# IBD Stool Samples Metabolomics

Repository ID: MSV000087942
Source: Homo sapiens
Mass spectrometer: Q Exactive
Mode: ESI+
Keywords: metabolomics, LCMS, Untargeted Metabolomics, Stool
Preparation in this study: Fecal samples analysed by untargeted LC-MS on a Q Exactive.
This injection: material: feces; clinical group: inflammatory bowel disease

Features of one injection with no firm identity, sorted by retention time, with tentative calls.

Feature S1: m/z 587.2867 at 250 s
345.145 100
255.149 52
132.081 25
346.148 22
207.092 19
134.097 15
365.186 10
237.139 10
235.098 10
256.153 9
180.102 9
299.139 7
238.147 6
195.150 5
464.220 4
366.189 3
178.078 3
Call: Ion C33H39N4O6+, likely [M+H]+ of C33H38N4O6; structure open. Class: Tetrapyrroles and derivatives. Confidence 0.83.
Annotated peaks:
- 132.081: C9H10N+
- 134.097: C9H12N+
- 180.102: C10H14NO2+
- 195.150: C11H19N2O+
- 207.092: C14H11N2+
- 235.098: C14H11N4+
- 237.139: C16H17N2+
- 255.149: C16H19N2O+
- 299.139: C17H19N2O3+
- 345.145: C18H21N2O5+
- 365.186: C22H25N2O3+

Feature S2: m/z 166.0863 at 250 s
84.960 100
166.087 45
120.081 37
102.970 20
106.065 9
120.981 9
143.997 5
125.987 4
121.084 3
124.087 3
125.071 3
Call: Composition C9H12NO2+; not identified further. Much of the strong signal is not assigned to this ion.

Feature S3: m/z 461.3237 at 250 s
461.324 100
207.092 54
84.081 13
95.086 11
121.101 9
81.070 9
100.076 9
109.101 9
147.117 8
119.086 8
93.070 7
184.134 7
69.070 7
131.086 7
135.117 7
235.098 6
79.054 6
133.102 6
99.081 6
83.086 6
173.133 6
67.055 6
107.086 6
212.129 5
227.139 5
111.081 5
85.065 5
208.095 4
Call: Small ions: 173.133 C13H17+, 147.117 C11H15+, 135.117 C10H15+, 133.102 C10H13+, 131.086 C10H11+, 121.101 C9H13+, 119.086 C9H11+, 111.081 C7H11O+, 109.101 C8H13+, 107.086 C8H11+, 100.076 C5H10NO+, 99.081 C6H11O+, 95.086 C7H11+, 93.070 C7H9+, 85.065 C5H9O+, 84.081 C5H10N+, 83.086 C6H11+, 81.070 C6H9+, 79.054 C6H7+, 69.070 C5H9+, 67.055 C5H7+.

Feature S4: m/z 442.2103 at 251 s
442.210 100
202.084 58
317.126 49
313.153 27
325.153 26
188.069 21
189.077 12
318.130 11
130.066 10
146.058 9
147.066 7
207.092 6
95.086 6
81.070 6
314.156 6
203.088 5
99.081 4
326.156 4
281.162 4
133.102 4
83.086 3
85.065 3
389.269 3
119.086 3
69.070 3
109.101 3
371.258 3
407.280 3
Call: Ion C25H29N3NaO3+, likely [M+Na]+ of C25H29N3O3; structure open. Confidence 0.76.
Annotated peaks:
- 69.070: C5H9+
- 81.070: C6H9+
- 83.086: C6H11+
- 85.065: C5H9O+
- 95.086: C7H11+
- 99.081: C6H11O+
- 109.101: C8H13+
- 119.086: C9H11+
- 130.066: C9H8N+
- 133.102: C10H13+
- 146.058: C7H9NNaO+
- 188.069: C9H11NNaO2+
- 189.077: C9H12NNaO2+•
- 202.084: C10H13NNaO2+
- 207.092: C14H11N2+
- 281.162: C16H22N2NaO+
- 313.153: C16H22N2NaO3+
- 317.126: C18H18N2NaO2+
- 325.153: C17H22N2NaO3+
- 442.210: C25H29N3NaO3+ (precursor)

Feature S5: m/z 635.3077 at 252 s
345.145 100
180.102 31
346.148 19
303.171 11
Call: Ion C34H43N4O8+, likely [M+H]+ of C34H42N4O8; structure open. Class: Tetrapyrroles and derivatives. Confidence 0.87.
Annotated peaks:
- 180.102: C10H14NO2+
- 303.171: C17H23N2O3+
- 345.145: C18H21N2O5+

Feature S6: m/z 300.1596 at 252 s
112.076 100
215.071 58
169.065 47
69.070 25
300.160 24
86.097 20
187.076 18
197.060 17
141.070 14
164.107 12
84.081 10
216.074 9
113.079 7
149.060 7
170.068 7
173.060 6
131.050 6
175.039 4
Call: [M+H]+ of C18H21NO3; best candidate, uncertain: O=C(C=CC=CC=Cc1ccc(O)c(O)c1)N1CCCCC1. Confidence 0.56.
Possible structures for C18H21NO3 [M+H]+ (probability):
- O=C(C=CC=CC=Cc1ccc(O)c(O)c1)N1CCCCC1 0.56
- other 0.44
Annotated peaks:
- 69.070: C5H9+
- 84.081: C5H10N+
- 86.097: C5H12N+
- 112.076: C6H10NO+
- 131.050: C9H7O+
- 141.070: C11H9+
- 149.060: C9H9O2+
- 164.107: C10H14NO+
- 169.065: C12H9O+
- 173.060: C11H9O2+
- 175.039: C10H7O3+
- 187.076: C12H11O2+
- 197.060: C13H9O2+
- 215.071: C13H11O3+
- 300.160: C18H22NO3+ (precursor)

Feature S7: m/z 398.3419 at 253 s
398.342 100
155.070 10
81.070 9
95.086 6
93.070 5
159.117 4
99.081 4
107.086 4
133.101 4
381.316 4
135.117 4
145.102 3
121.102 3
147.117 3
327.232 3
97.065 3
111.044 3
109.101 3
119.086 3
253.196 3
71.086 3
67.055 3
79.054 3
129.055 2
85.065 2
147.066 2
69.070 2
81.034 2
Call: Best ion formula, uncertain: C27H44NO+. Confidence 0.85.
Possible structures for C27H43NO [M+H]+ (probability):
- Solanidine, CC1CCC2C(C)C3C(CC4C5CC=C6CC(O)CCC6(C)C5CCC43C)N2C1 0.10
- other 0.90
Annotated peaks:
- 67.055: C5H7+
- 69.070: C5H9+
- 71.086: C5H11+
- 79.054: C6H7+
- 81.034: C5H5O+
- 81.070: C6H9+
- 85.065: C5H9O+
- 93.070: C7H9+
- 95.086: C7H11+
- 97.065: C6H9O+
- 99.081: C6H11O+
- 107.086: C8H11+
- 109.101: C8H13+
- 119.086: C9H11+
- 121.102: C9H13+
- 133.101: C10H13+
- 135.117: C10H15+
- 145.102: C11H13+
- 147.117: C11H15+
- 159.117: C12H15+
- 253.196: C19H25+
- 381.316: C27H41O+
- 398.342: C27H44NO+ (precursor)

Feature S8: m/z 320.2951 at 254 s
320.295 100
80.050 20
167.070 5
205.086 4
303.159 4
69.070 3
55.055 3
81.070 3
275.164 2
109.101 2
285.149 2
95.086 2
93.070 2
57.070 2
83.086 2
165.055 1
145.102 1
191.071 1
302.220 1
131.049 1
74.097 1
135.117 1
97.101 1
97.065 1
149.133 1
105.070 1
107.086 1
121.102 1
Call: Best ion formula, uncertain: C21H38NO+. Confidence 0.71.
Annotated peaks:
- 55.055: C4H7+
- 57.070: C4H9+
- 69.070: C5H9+
- 74.097: C4H12N+
- 80.050: C5H6N+
- 81.070: C6H9+
- 83.086: C6H11+
- 93.070: C7H9+
- 95.086: C7H11+
- 97.065: C6H9O+
- 97.101: C7H13+
- 105.070: C8H9+
- 107.086: C8H11+
- 109.101: C8H13+
- 121.102: C9H13+
- 135.117: C10H15+
- 145.102: C11H13+
- 149.133: C11H17+
- 320.295: C21H38NO+ (precursor)

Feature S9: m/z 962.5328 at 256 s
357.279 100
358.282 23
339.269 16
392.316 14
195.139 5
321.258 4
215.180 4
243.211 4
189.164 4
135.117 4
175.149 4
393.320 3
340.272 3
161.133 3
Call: Likely CC(CCC(=O)O)C1CCC2C3CCC4CC(OS(=O)(=O)O)CCC4(C)C3CC(O)C12C or a close isomer (C24H40O7S, [2M+NH4]+). Class: Steroids and steroid derivatives. Another ion of the same compound would help confirm this. Confidence 0.78.
Annotated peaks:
- 195.139: C12H19O2+
- 215.180: C16H23+
- 243.211: C18H27+
- 321.258: C24H33+
- 339.269: C24H35O+
- 357.279: C24H37O2+
- 392.316: C24H42NO3+

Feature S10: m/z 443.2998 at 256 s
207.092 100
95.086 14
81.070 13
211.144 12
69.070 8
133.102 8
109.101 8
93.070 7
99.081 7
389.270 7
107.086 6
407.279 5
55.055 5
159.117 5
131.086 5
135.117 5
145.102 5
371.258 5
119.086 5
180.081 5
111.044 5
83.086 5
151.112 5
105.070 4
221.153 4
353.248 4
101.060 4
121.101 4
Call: Small ions: 159.117 C12H15+, 133.102 C10H13+, 131.086 C10H11+, 109.101 C8H13+, 107.086 C8H11+, 99.081 C6H11O+, 95.086 C7H11+, 93.070 C7H9+, 81.070 C6H9+, 69.070 C5H9+, 55.055 C4H7+.

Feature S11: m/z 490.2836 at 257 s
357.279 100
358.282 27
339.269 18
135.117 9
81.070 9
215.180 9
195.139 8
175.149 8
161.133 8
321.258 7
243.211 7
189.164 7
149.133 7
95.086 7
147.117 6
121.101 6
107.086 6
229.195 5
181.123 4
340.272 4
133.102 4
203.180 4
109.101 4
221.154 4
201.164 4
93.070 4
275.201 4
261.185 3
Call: Composition C24H44NO7S+; not identified further.

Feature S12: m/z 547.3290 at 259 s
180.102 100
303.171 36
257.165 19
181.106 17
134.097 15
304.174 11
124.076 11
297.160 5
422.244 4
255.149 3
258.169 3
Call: Best ion formula, uncertain: C32H43N4O4+. Confidence 0.58.
Annotated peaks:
- 124.076: C7H10NO+
- 134.097: C9H12N+
- 180.102: C10H14NO2+
- 257.165: C16H21N2O+
- 297.160: C18H21N2O2+
- 303.171: C17H23N2O3+
- 422.244: C25H32N3O3+

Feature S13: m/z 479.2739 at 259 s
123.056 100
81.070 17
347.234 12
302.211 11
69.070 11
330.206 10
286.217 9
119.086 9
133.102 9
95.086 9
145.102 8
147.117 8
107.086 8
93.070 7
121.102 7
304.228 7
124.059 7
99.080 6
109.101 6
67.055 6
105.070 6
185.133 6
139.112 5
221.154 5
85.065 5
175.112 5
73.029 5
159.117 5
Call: Small ions: 159.117 C12H15+, 147.117 C11H15+, 145.102 C11H13+, 139.112 C9H15O+, 133.102 C10H13+, 123.056 C6H7N2O+, 121.102 C9H13+, 119.086 C9H11+, 109.101 C8H13+, 107.086 C8H11+, 105.070 C8H9+, 99.080 C6H11O+, 95.086 C7H11+, 93.070 C7H9+, 85.065 C5H9O+, 81.070 C6H9+, 73.029 C3H5O2+, 69.070 C5H9+, 67.055 C5H7+.

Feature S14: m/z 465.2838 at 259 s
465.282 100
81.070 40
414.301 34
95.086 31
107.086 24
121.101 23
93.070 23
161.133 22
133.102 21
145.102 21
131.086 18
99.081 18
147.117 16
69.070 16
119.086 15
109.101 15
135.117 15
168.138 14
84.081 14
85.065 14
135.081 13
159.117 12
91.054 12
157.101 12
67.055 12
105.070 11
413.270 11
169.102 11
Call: Small ions: 169.102 C13H13+, 161.133 C12H17+, 159.117 C12H15+, 157.101 C12H13+, 147.117 C11H15+, 145.102 C11H13+, 135.117 C10H15+, 135.081 C9H11O+, 133.102 C10H13+, 131.086 C10H11+, 121.101 C9H13+, 119.086 C9H11+, 109.101 C8H13+, 107.086 C8H11+, 105.070 C8H9+, 99.081 C6H11O+, 95.086 C7H11+, 93.070 C7H9+, 91.054 C7H7+, 85.065 C5H9O+, 84.081 C5H10N+, 81.070 C6H9+, 69.070 C5H9+, 67.055 C5H7+.

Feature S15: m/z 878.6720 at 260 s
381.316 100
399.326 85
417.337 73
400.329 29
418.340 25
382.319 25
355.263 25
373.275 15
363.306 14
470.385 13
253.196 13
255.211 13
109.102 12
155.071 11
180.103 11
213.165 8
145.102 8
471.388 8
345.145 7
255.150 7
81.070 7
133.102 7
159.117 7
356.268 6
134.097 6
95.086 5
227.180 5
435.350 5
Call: Small ions: 159.117 C12H15+, 155.071 C8H11O3+, 145.102 C11H13+, 134.097 C9H12N+, 133.102 C10H13+, 109.102 C8H13+, 95.086 C7H11+, 81.070 C6H9+.

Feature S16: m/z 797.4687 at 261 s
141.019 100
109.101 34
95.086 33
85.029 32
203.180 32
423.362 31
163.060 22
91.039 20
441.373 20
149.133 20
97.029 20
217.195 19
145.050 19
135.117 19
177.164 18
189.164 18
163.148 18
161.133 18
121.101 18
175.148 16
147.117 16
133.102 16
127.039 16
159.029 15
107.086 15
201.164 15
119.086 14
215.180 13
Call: [M+H]+ of C42H68O14; a weak lead is Soyasaponin III, CC1(C)CC(O)C2(C)CCC3(C)C(=CCC4C5(C)CCC(OC6OC(C(=O)O)C(O)C(O)C6OC6OC(CO)C(O)C(O)C6O)C(C)(CO)C5CCC43C)C2C1 or something close to it. Confidence 0.52.
Possible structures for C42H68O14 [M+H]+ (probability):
- Soyasaponin III, CC1(C)CC(O)C2(C)CCC3(C)C(=CCC4C5(C)CCC(OC6OC(C(=O)O)C(O)C(O)C6OC6OC(CO)C(O)C(O)C6O)C(C)(CO)C5CCC43C)C2C1 0.29
- other 0.71
Annotated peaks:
- 85.029: C4H5O2+
- 91.039: C3H7O3+
- 95.086: C7H11+
- 97.029: C5H5O2+
- 107.086: C8H11+
- 109.101: C8H13+
- 119.086: C9H11+
- 121.101: C9H13+
- 127.039: C6H7O3+
- 133.102: C10H13+
- 135.117: C10H15+
- 141.019: C6H5O4+
- 145.050: C6H9O4+
- 147.117: C11H15+
- 149.133: C11H17+
- 159.029: C6H7O5+
- 161.133: C12H17+
- 163.060: C6H11O5+
- 163.148: C12H19+
- 175.148: C13H19+
- 177.164: C13H21+
- 189.164: C14H21+
- 201.164: C15H21+
- 203.180: C15H23+
- 215.180: C16H23+
- 217.195: C16H25+
- 423.362: C30H47O+
- 441.373: C30H49O2+

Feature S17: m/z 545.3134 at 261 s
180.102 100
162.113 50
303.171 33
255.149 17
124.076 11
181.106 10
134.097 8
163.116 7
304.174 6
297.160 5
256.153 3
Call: Best ion formula, uncertain: C32H41N4O4+. Confidence 0.72.
Annotated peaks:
- 124.076: C7H10NO+
- 134.097: C9H12N+
- 162.113: C7H16NO3+
- 180.102: C10H14NO2+
- 255.149: C16H19N2O+
- 297.160: C18H21N2O2+
- 303.171: C17H23N2O3+

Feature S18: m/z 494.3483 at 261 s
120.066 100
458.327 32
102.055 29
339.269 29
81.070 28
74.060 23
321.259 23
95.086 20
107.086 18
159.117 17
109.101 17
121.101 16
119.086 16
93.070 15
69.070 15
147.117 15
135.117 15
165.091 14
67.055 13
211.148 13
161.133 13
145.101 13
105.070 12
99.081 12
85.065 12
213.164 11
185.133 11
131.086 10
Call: Likely Thr-UDCA, CC(O)C(NC(=O)CCC(C)C1CCC2C3C(O)CC4CC(O)CCC4(C)C3CCC12C)C(=O)O or a close isomer (C28H47NO6, [M+H]+). Confidence 0.77.
Annotated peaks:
- 67.055: C5H7+
- 69.070: C5H9+
- 74.060: C3H8NO+
- 81.070: C6H9+
- 85.065: C5H9O+
- 93.070: C7H9+
- 95.086: C7H11+
- 99.081: C6H11O+
- 102.055: C4H8NO2+
- 105.070: C8H9+
- 107.086: C8H11+
- 109.101: C8H13+
- 119.086: C9H11+
- 120.066: C4H10NO3+
- 121.101: C9H13+
- 131.086: C10H11+
- 135.117: C10H15+
- 145.101: C11H13+
- 147.117: C11H15+
- 159.117: C12H15+
- 161.133: C12H17+
- 165.091: C10H13O2+
- 185.133: C14H17+
- 211.148: C16H19+
- 213.164: C16H21+
- 458.327: C28H44NO4+

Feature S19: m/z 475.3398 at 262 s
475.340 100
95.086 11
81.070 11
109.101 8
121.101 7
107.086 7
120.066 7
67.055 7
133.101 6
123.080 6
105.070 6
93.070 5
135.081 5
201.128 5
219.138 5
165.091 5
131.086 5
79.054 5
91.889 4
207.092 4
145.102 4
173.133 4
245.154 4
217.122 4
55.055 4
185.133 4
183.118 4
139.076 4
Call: [M+Na]+ of C27H48O5; a weak lead is Latimerol, CC(CCCC(CO)CO)C1CCC2C3C(O)CC4CC(O)CCC4(C)C3CC(O)C12C or something close to it. Another ion of the same compound would help confirm this. Confidence 0.54.
Annotated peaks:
- 55.055: C4H7+
- 67.055: C5H7+
- 79.054: C6H7+
- 81.070: C6H9+
- 93.070: C7H9+
- 95.086: C7H11+
- 105.070: C8H9+
- 107.086: C8H11+
- 109.101: C8H13+
- 121.101: C9H13+
- 123.080: C8H11O+
- 131.086: C10H11+
- 133.101: C10H13+
- 135.081: C9H11O+
- 139.076: C8H11O2+
- 145.102: C11H13+
- 165.091: C10H13O2+
- 173.133: C13H17+
- 183.118: C14H15+
- 185.133: C14H17+
- 201.128: C14H17O+
- 217.122: C14H17O2+
- 219.138: C14H19O2+
- 245.154: C16H21O2+
- 475.340: C27H48NaO5+ (precursor)
